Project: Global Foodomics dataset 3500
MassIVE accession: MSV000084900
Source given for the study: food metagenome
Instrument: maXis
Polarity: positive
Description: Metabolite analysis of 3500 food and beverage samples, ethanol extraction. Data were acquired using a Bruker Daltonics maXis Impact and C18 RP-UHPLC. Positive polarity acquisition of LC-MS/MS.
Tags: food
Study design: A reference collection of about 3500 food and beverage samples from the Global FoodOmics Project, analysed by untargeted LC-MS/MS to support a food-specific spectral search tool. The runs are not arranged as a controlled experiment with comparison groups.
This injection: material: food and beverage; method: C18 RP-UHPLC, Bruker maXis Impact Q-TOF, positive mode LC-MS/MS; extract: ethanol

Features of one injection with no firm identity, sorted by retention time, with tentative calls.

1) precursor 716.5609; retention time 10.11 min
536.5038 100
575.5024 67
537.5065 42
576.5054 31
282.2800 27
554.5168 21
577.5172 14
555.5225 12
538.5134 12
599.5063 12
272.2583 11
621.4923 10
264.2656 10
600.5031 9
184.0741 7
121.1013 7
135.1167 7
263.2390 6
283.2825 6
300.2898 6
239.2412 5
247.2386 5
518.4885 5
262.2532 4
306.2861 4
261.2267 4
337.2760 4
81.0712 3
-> Fragments with one fitting formula: 135.1167 C10H15+, 121.1013 C9H13+. No formula scored well. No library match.

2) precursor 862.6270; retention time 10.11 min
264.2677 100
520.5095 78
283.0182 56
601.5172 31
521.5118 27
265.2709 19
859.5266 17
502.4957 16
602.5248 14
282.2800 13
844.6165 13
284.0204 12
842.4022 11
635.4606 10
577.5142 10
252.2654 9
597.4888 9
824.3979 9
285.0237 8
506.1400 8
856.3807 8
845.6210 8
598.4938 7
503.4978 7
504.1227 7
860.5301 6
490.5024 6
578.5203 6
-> Neutral losses: H2O to 844.6165. Probably Hex2Cer 34:1;O2, C46H87NO13, as [M+H]+. (p = 0.87)

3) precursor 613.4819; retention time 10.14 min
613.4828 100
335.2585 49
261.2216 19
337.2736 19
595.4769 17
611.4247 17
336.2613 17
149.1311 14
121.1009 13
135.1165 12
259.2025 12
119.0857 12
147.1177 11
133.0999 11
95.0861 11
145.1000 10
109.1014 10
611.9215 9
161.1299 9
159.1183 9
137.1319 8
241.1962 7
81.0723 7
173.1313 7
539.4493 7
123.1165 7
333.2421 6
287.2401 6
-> Likely formula C39H64O5 ([M+H]+, ion C39H65O5+). Likely class: Glycerolipids. This scan alone may not settle the call. (p = 0.91)

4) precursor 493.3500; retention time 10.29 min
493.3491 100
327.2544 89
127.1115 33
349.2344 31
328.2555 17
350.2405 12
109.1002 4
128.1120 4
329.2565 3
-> Tentative composition C27H50NaO6+.

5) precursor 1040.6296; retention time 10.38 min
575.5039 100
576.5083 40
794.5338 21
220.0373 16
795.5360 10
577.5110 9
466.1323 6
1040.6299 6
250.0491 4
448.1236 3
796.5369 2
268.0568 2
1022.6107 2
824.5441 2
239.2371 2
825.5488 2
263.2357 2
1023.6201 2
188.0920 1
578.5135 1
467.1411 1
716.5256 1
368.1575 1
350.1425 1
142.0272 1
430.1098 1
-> Likely formula C51H94NO18P ([M+H]+, ion C51H95NO18P+). (p = 0.82)

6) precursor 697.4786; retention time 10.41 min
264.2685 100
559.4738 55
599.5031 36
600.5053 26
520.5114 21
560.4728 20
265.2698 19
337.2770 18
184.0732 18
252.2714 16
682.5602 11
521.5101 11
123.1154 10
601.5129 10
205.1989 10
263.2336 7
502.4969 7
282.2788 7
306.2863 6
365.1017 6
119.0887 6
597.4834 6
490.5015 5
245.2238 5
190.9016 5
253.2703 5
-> Tentative composition C39H70O8P+. This scan alone may not settle the call.

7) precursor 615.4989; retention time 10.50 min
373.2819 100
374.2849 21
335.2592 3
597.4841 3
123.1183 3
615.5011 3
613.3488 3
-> The ion is C39H67O5+. This scan alone may not settle the call. Much of the strong signal is not assigned to this ion.

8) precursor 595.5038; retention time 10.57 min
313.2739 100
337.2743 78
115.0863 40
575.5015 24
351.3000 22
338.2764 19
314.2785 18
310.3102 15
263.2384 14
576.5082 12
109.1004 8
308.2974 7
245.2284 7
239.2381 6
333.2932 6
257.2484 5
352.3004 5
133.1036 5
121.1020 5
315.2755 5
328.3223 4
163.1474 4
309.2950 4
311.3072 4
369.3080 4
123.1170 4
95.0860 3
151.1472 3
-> Likely formula C35H66N2O5 ([M+H]+, ion C35H67N2O5+). Likely class: Carboxylic acids and derivatives. This scan alone may not settle the call. (p = 0.77).
Candidates for C35H66N2O5 [M+H]+, with the chance of each: 0.20 CCCCC=CCCCCCCCC(=O)OC(CCCCCCCC)CCCCCCC(=O)NC(CCCN)C(=O)O | 0.04 CCCCCCCCCCCCCC(CC(=O)NC1CCCNC1=O)OC(=O)CC(O)CCCCCCCCCCC (in silico) | 0.03 CCCCC=CCCCCCCCC(=O)OC(CCCCCCCCCCCCC)CC(=O)NC(CCCN)C(=O)O (in silico) | 0.73 not listed

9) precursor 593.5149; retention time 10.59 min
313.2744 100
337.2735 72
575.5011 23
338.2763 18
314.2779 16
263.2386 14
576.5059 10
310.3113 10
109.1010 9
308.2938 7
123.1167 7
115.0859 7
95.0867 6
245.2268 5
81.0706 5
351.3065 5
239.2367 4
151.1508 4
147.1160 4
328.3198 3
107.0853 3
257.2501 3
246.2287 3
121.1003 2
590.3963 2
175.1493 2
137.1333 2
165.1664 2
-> Tentative composition C37H69O5+.

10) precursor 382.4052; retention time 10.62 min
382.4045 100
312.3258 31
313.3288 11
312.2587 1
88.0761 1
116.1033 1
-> Likely formula C25H51NO ([M+H]+, ion C25H52NO+). Likely class: Fatty Acyls. (p = 1.00).
Candidates for C25H51NO [M+H]+, with the chance of each: 0.14 amylamine-C20:0, CCCCCCCCCCCCCCCCCCCC(=O)NCCCCC | 0.06 CCCCCCCCCCCCCCCCCCCC(=O)NCC(C)CC (in silico) | 0.03 CCCCCCCCCCCCCCCCCCCC(=O)NCCC(C)C (in silico) | 0.77 not listed

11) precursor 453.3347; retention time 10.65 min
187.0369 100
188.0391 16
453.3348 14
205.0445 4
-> Tentative composition C28H46NaO3+. (p = 0.58).
Candidates for C28H46O3 [M+Na]+, with the chance of each: 0.11 Cc1c(O)cc2c(c1C=O)OC(C)(CCCC(C)CCCC(C)CCCC(C)C)CC2 | 0.10 Cc1cc(O)c(C=O)c2c1OC(C)(CCCC(C)CCCC(C)CCCC(C)C)CC2 | 0.06 CC(=O)c1c(O)ccc2c1OC(C)(CCCC(C)CCCC(C)CCCC(C)C)CC2 | 0.04 CC(=O)c1cc2c(cc1O)OC(C)(CCCC(C)CCCC(C)CCCC(C)C)CC2 | 0.69 not listed

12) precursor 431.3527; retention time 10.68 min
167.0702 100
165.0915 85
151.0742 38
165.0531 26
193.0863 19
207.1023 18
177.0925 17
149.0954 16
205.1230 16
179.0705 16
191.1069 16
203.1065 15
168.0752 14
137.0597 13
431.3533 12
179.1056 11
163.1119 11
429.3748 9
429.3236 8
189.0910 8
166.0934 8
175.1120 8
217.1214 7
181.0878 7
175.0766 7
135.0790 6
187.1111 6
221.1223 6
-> Tentative composition C28H47O3+. (p = 0.72).
Candidates for C28H46O3 [M+H]+, with the chance of each: 0.11 CC1=C(C)C2=C(CCC(C)(CCCC(C)CCCC(C)CCCC(C)C)O2)C(=O)C1=O | 0.06 CC(=CCC1=C(O)C(C)=C(C)C(=O)C1=O)CCCC(C)CCCC(C)CCCC(C)C | 0.05 Cc1c(O)cc2c(c1C)OC(C)(CCCC(C)CCCC(C)CCCC(C)C)CC2=O | 0.03 Cc1c(O)cc2c(c1C=O)OC(C)(CCCC(C)CCCC(C)CCCC(C)C)CC2 | 0.75 not listed

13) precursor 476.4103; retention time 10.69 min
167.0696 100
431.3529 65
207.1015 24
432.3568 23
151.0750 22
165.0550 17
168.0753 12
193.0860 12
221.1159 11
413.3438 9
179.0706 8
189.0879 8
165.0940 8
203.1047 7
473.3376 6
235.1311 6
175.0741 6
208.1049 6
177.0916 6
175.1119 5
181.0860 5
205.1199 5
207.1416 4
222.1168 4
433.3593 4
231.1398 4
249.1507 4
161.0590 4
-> Neutral losses: C2H7N to 431.3529. Tentative formulas, best first: C30H54NO3+ (54% of fragment height). Top candidate: [M+H]+ of C30H53NO3. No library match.

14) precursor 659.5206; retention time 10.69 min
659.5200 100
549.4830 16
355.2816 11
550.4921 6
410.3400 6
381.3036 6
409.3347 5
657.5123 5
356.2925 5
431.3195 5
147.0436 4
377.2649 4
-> Tentative composition C39H72NaO6+.

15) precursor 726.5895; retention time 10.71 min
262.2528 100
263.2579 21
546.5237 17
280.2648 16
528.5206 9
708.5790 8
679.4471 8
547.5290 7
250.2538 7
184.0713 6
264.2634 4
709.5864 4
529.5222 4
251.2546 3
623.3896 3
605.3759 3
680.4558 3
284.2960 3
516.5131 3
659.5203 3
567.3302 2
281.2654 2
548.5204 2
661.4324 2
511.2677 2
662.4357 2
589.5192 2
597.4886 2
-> Neutral losses: C6H12O6 to 546.5237. Tentatively the lipid HexCer 36:2;O2 (C42H79NO8, [M+H]+). This scan alone may not settle the call. (p = 0.63)

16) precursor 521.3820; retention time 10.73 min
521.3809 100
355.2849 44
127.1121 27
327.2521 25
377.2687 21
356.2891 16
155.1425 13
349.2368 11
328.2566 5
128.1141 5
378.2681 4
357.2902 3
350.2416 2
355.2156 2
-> Tentative composition C29H54NaO6+.

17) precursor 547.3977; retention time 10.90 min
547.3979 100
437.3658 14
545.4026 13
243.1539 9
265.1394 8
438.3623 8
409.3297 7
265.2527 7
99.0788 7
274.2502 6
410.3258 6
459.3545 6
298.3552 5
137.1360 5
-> The ion is C31H56NaO6+. This scan alone may not settle the call.

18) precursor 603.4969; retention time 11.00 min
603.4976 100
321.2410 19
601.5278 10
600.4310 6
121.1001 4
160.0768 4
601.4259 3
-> Tentative composition C36H68NaO5+. This scan alone may not settle the call.

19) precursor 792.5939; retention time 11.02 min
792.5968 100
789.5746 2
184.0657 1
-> The ion is C44H83NNaO9+. Another ion of the same compound would help confirm this.
